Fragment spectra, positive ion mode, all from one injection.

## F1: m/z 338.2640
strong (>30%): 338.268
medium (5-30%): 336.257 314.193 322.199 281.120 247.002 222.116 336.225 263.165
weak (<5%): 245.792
The ion is C18H37NNaO3+. Another ion of the same compound would help confirm this. RT 307 s.

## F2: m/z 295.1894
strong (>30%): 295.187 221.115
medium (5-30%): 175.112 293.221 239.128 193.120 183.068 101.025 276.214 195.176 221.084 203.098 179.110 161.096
Best ion formula, uncertain: C17H27O4+. RT 308 s.

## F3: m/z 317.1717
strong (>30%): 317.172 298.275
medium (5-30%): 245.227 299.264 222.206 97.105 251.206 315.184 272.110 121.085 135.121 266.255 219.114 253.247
The ion is C17H26NaO4+. Another ion of the same compound would help confirm this. Much of the strong signal is not assigned to this ion. RT 308 s.

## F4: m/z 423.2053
strong (>30%): 308.134 280.141
medium (5-30%): 249.130 [C18H17O+] 212.145 [C15H18N+] 230.905 211.157 262.152 [C14H20N3O2+] 309.118 403.098 185.071 [C11H9N2O+] 215.145 [C15H19O+] 307.995 153.101 [C8H13N2O+] 159.078
Ion C23H27N4O4+, likely [M+H]+ of C23H26N4O4; structure open. Likely class: Carboxylic acids and derivatives. This scan alone may not settle the call. RT 309 s.
Chance of each structure for C23H26N4O4 [M+H]+: CCC(C)C(NC(=O)c1cc2c(cn1)[nH]c1ccccc12)C(=O)N1CCCC1C(=O)O, p=0.15; CC(C)CC(NC(=O)c1cc2c(cn1)[nH]c1ccccc12)C(=O)N1CCCC1C(=O)O, p=0.12; other, p=0.73

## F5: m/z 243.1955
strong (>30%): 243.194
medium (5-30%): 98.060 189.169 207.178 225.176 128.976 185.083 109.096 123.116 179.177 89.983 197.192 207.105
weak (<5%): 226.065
Best ion formula, uncertain: C14H27O3+. This scan alone may not settle the call. RT 311 s.

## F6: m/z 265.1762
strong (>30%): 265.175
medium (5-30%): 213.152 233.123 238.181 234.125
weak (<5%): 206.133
Best ion formula, uncertain: C14H26NaO3+. Another ion of the same compound would help confirm this. RT 311 s.

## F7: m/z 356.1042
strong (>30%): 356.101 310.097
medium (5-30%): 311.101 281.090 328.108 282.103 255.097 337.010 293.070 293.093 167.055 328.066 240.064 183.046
The ion is C21H14N3O3+. This scan alone may not settle the call. RT 311 s.

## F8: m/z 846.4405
strong (>30%): 415.210 432.237 [C24H34NO6+] 119.085 [C9H11+] 416.214
medium (5-30%): 437.190 [C33H25O+] 281.138 [C15H21O5+] 433.240 135.080 [C9H11O+] 417.216
Best ion formula, uncertain: C48H64NO12+. Another ion of the same compound would help confirm this. RT 312 s.

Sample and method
Sample origin: Staphylococcus epidermidis
Mass spectrometer: maXis
Medium: Tryptic Soy Broth
Extract: methanol
Material: bacterial culture supernatant extract
Setting: healthy human skin isolate
Title: Staphylococcus healthy skin isolates
MassIVE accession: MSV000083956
